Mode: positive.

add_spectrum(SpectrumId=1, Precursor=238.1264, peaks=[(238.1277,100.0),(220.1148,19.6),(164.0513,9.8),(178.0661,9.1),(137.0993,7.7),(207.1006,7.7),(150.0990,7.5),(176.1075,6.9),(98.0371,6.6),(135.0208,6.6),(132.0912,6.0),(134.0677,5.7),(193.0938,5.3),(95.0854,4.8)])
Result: Losses from the precursor: H2O to 220.1148. Fragments with one fitting formula: 95.0854 C7H11+. tR 3.3 min.

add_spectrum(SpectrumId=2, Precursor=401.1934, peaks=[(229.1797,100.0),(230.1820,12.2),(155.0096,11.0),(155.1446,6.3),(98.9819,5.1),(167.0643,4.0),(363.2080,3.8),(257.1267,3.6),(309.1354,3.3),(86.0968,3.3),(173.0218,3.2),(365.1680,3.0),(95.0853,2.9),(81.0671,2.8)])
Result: Tentatively the lipid LPG 10:0 (C16H33O9P, [M+H]+). (p = 0.52). tR 3.2 min.
Annotated peaks: 229.1797 = C13H25O3+; 155.0096 = C3H8O5P+

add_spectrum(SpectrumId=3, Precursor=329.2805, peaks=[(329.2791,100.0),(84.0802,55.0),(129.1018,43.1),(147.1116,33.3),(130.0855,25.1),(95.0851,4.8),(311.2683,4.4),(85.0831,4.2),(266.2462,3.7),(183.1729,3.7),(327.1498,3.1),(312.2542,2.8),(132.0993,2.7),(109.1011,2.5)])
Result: [M+H]+ of C18H36N2O3; a weak lead is Lauroyl Lysine, CCCCCCCCCCCC(=O)NCCCCC(N)C(=O)O or something close to it. Likely class: Carboxylic acids and derivatives. (p = 0.59). tR 3.3 min.
Annotated peaks: 329.2791 = C18H37N2O3+ precursor; 312.2542 = C18H34NO3+; 311.2683 = C18H35N2O2+; 266.2462 = C17H32NO+; 183.1729 = C12H23O+; 147.1116 = C6H15N2O2+; 130.0855 = C6H12NO2+; 129.1018 = C6H13N2O+; 109.1011 = C8H13+; 95.0851 = C7H11+; 84.0802 = C5H10N+
Possible structures for C18H36N2O3 [M+H]+ (probability): Lauroyl Lysine, CCCCCCCCCCCC(=O)NCCCCC(N)C(=O)O: 0.59; Lys-C12:0, CCCCCCCCCCCC(=O)NC(CCCCN)C(=O)O: 0.10; not listed: 0.31

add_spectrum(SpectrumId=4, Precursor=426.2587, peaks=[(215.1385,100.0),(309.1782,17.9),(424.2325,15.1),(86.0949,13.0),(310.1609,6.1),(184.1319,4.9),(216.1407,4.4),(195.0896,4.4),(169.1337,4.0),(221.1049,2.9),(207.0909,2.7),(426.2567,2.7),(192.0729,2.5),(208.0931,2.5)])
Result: Likely formula C21H35N3O6 ([M+H]+, ion C21H36N3O6+). (p = 0.75). tR 3.3 min.
Annotated peaks: 426.2567 = C21H36N3O6+ precursor; 309.1782 = C16H25N2O4+; 215.1385 = C10H19N2O3+; 195.0896 = C13H11N2+; 184.1319 = C10H18NO2+

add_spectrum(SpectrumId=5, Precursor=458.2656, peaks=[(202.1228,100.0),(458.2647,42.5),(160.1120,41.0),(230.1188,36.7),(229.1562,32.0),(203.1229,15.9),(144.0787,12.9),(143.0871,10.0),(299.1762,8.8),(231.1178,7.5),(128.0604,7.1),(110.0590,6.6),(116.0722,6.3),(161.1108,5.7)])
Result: Fragments with one fitting formula: 160.1120 C11H14N+. tR 3.3 min.

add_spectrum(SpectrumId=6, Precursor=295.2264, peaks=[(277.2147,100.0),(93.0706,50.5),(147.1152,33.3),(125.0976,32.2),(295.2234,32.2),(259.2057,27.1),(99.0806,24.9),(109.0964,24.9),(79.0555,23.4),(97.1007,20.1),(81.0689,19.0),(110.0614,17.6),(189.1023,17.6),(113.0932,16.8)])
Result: Losses from the precursor: H2O to 277.2147, 2 H2O to 259.2057. Fragments with one fitting formula: 97.1007 C7H13+, 93.0706 C7H9+. tR 3.2 min.

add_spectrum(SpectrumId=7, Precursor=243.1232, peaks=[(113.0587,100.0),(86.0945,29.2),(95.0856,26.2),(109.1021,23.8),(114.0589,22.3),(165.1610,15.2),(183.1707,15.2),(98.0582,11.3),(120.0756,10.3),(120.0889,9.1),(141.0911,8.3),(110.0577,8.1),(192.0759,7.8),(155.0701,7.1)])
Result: Fragments with one fitting formula: 109.1021 C8H13+, 95.0856 C7H11+. tR 3.4 min.

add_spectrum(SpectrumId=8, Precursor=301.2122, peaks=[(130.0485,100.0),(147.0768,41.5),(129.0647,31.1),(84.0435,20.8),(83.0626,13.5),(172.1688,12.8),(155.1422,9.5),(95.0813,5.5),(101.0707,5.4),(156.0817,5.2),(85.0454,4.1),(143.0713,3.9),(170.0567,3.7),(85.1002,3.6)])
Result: Tentatively Gln-C10:0, CCCCCCCCCC(=O)NC(CCC(N)=O)C(=O)O (C15H28N2O4, [M+H]+). (p = 0.64). tR 3.2 min.
Annotated peaks: 172.1688 = C10H22NO+; 155.1422 = C10H19O+; 147.0768 = C5H11N2O3+; 130.0485 = C5H8NO3+; 129.0647 = C5H9N2O2+; 101.0707 = C4H9N2O+; 84.0435 = C4H6NO+
Possible structures for C15H28N2O4 [M+H]+ (probability): Gln-C10:0, CCCCCCCCCC(=O)NC(CCC(N)=O)C(=O)O: 0.64; 2-amino-5-(decanoylamino)-5-oxopentanoic acid, CCCCCCCCCC(=O)NC(=O)CCC(N)C(=O)O: 0.04; not listed: 0.32

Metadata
Organism listed for the study: Homo sapiens
MS platform: maXis
Material: culture supernatant
Strain: Lactobacillus jensenii SJ-7A-US
Setting: aerobic
Medium: tryptic soy broth
Extract: SPE, 100% methanol elution
Method: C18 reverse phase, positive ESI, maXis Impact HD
Dataset: HMP cultures full set
Tags: bacteria, cultures, gut
MassIVE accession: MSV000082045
